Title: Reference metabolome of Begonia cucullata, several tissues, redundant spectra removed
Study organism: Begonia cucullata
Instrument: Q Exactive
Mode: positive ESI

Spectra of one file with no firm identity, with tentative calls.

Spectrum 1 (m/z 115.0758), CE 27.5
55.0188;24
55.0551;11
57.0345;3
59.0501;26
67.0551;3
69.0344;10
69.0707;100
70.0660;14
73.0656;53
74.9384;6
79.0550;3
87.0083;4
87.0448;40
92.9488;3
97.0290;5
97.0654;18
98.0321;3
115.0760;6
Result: Losses from the precursor: H2O to 97.0654, C2H4 to 87.0448, C2H2O to 73.0656, CH2O2 to 69.0707. By mass alone: 97.0654 C6H9O+, 87.0448 C4H7O2+.

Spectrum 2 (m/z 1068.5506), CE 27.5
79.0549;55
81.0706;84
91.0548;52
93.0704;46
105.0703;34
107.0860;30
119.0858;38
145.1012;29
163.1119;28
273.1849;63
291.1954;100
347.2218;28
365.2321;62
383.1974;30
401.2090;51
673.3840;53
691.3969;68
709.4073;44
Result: By mass alone: 163.1119 C11H15O+, 145.1012 C11H13+, 119.0858 C9H11+, 107.0860 C8H11+, 105.0703 C8H9+, 93.0704 C7H9+, 91.0548 C7H7+, 81.0706 C6H9+, 79.0549 C6H7+. Often a marker: 91.0548 (benzyl or tropylium); isomers are possible.

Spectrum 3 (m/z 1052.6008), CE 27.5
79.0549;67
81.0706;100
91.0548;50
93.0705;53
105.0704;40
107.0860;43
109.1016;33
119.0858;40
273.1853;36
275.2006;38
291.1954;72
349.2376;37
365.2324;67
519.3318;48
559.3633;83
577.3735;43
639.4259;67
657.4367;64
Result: By mass alone: 119.0858 C9H11+, 109.1016 C8H13+, 107.0860 C8H11+, 105.0704 C8H9+, 93.0705 C7H9+, 91.0548 C7H7+, 81.0706 C6H9+, 79.0549 C6H7+. Often a marker: 91.0548 (benzyl or tropylium); isomers are possible.

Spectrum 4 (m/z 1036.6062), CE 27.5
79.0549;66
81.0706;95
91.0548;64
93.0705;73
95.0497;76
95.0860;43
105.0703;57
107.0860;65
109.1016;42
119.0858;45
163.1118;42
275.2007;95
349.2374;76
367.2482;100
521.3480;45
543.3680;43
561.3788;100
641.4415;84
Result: By mass alone: 163.1118 C11H15O+, 119.0858 C9H11+, 109.1016 C8H13+, 107.0860 C8H11+, 105.0703 C8H9+, 95.0860 C7H11+, 95.0497 C6H7O+, 93.0705 C7H9+, 91.0548 C7H7+, 81.0706 C6H9+, 79.0549 C6H7+. Often a marker: 91.0548 (benzyl or tropylium); isomers are possible.

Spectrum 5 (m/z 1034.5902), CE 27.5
79.0549;68 C6H7+
81.0706;100 C6H9+
83.0862;46 C6H11+
91.0548;75 C7H7+
93.0705;61 C7H9+
95.0861;42 C7H11+
105.0704;59 C8H9+
107.0860;48 C8H11+
119.0859;53 C9H11+
163.1119;44 C11H15O+
275.2007;66 C18H27O2+
291.1955;50 C18H27O3+
349.2375;69 C21H33O4+
365.2326;61 C21H33O5+
367.2483;57 C21H35O5+
639.4257;100
657.4362;96 C39H61O8+
675.4471;63 C39H63O9+
Result: Tentative composition C51H88NO20+. (p = 0.59)

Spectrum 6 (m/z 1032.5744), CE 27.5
79.0550;27 C6H7+
81.0706;27 C6H9+
83.0862;18 C6H11+
91.0548;24 C7H7+
93.0705;23 C7H9+
95.0497;35 C6H7O+
105.0704;21 C8H9+
107.0860;21 C8H11+
119.0859;19 C9H11+
163.1118;18 C11H15O+
223.1329;18 C13H19O3+
275.2007;33 C18H27O2+
293.2112;23 C18H29O3+
349.2375;18 C21H33O4+
367.2481;40 C21H35O5+
381.2273;63 C21H33O6+
655.4206;37 C39H59O8+
673.4312;100 C39H61O9+
Result: Likely formula C51H82O20 ([M+NH4]+, ion C51H86NO20+). (p = 0.90)

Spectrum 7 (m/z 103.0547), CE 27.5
51.0238;2 C4H3+ (loss of C4H4)
53.0395;16 C4H5+ (loss of C4H2)
55.8942;1
61.0292;1
69.0312;1
77.0393;5 C6H5+ (loss of C2H2)
81.0341;2
85.0291;1
95.0497;18
103.0548;100 precursor
Result: Tentative composition C8H7+. The call may need more than this one scan. (p = 0.54)

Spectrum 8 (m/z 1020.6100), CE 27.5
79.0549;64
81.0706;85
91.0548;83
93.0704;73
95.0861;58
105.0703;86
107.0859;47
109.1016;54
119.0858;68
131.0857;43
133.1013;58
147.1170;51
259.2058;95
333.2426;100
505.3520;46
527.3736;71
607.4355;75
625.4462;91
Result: By mass alone: 147.1170 C11H15+, 133.1013 C10H13+, 131.0857 C10H11+, 119.0858 C9H11+, 109.1016 C8H13+, 107.0859 C8H11+, 105.0703 C8H9+, 95.0861 C7H11+, 93.0704 C7H9+, 91.0548 C7H7+, 81.0706 C6H9+, 79.0549 C6H7+. Often a marker: 91.0548 (benzyl or tropylium); isomers are possible.

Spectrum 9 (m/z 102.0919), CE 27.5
56.0504;6 C3H6N+ (loss of C2H6O)
56.9657;16
57.0344;1
60.0453;1
61.0293;1
70.0133;3
74.0245;3
74.0609;49 C3H8NO+ (loss of C2H4)
74.0973;2 C4H12N+ (loss of CO)
79.0186;8
84.0451;2
85.0291;8
88.0238;4
102.0919;100 precursor
Result: Tentative composition C5H12NO+. (p = 0.80)

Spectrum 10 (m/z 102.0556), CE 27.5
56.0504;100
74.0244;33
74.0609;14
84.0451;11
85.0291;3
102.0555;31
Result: Losses from the precursor: H2O to 84.0451, CO to 74.0609, C2H4 to 74.0244, CH2O2 to 56.0504. By mass alone: 84.0451 C4H6NO+.

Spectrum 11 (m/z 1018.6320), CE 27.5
79.0550;43 C6H7+
81.0706;60 C6H9+
91.0548;33 C7H7+
93.0705;52 C7H9+
95.0861;40 C7H11+
105.0704;23 C8H9+
107.0860;36 C8H11+
109.1016;29 C8H13+
119.0859;21 C9H11+
121.1015;22 C9H13+
131.0857;18 C10H11+
133.1014;18 C10H13+
229.1434;22 C12H21O4+
335.2581;100 C21H35O3+
489.3577;27 C30H49O5+
529.3892;89
609.4517;51
673.4323;17
Result: Tentative composition C52H92NO18+. (p = 0.67)

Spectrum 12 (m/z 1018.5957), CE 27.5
79.0549;82 C6H7+
81.0706;100 C6H9+
91.0549;83 C7H7+
93.0705;75 C7H9+
95.0861;46 C7H11+
105.0704;81 C8H9+
107.0860;49 C8H11+
117.0703;33 C9H9+
119.0859;63 C9H11+
131.0858;41 C10H11+
133.1014;48 C10H13+
145.1013;36 C11H13+
147.1170;38 C11H15+
259.2059;47 C18H27O+
291.1956;49 C18H27O3+
333.2427;65 C21H33O3+
623.4304;92
641.4415;75 C39H61O7+
Result: Tentative composition C51H88NO19+. (p = 0.56)

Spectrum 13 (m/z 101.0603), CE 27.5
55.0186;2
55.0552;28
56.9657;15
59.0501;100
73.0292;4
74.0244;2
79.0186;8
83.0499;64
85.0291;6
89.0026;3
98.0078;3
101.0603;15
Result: Losses from the precursor: H2O to 83.0499, C2H2O to 59.0501, CH2O2 to 55.0552. By mass alone: 85.0291 C4H5O2+, 83.0499 C5H7O+.

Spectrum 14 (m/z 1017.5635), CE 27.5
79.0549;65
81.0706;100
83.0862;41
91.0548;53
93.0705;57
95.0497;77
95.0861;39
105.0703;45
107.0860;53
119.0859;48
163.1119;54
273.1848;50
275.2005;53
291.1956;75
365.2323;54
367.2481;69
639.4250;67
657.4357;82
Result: By mass alone: 163.1119 C11H15O+, 119.0859 C9H11+, 107.0860 C8H11+, 105.0703 C8H9+, 95.0861 C7H11+, 95.0497 C6H7O+, 93.0705 C7H9+, 91.0548 C7H7+, 83.0862 C6H11+, 81.0706 C6H9+, 79.0549 C6H7+. Often a marker: 91.0548 (benzyl or tropylium); isomers are possible.

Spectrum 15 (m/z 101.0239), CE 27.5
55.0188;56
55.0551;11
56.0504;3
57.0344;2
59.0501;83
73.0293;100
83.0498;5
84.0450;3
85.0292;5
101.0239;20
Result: Losses from the precursor: CO to 73.0293, CH2O2 to 55.0188.

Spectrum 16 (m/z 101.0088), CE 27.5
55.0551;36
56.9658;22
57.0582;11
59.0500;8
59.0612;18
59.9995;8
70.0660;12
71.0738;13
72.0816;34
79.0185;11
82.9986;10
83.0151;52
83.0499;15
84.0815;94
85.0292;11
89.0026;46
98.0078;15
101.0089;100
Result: Losses from the precursor: H2O to 82.9986.

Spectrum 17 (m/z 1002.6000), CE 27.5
79.0549;51 C6H7+
81.0705;74 C6H9+
91.0548;32 C7H7+
93.0704;49 C7H9+
95.0860;39 C7H11+
97.1017;19 C7H13+
105.0703;27 C8H9+
107.0859;31 C8H11+
109.1015;19 C8H13+
119.0858;24 C9H11+
121.1014;20 C9H13+
273.1848;22 C18H25O2+
291.1953;49 C18H27O3+
335.2579;100 C21H35O3+
365.2323;37 C21H33O5+
383.2427;21 C21H35O6+
625.4459;68 C39H61O6+
643.4567;71 C39H63O7+
Result: Likely formula C51H84O18 ([M+NH4]+, ion C51H88NO18+). (p = 0.79)

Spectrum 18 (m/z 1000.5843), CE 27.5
79.0550;34 C6H7+
81.0706;47 C6H9+
91.0548;25 C7H7+
93.0705;37 C7H9+
95.0861;28 C7H11+
105.0703;17 C8H9+
107.0860;24 C8H11+
109.1016;15 C8H13+
119.0859;16 C9H11+
121.1015;16 C9H13+
131.0857;12 C10H11+
133.1013;13 C10H13+
261.2212;14 C18H29O+
289.1799;16 C18H25O3+
335.2581;89 C21H35O3+
381.2273;67 C21H33O6+
623.4304;19 C39H59O6+
641.4415;100 C39H61O7+
Result: Tentative composition C51H86NO18+. (p = 0.63)
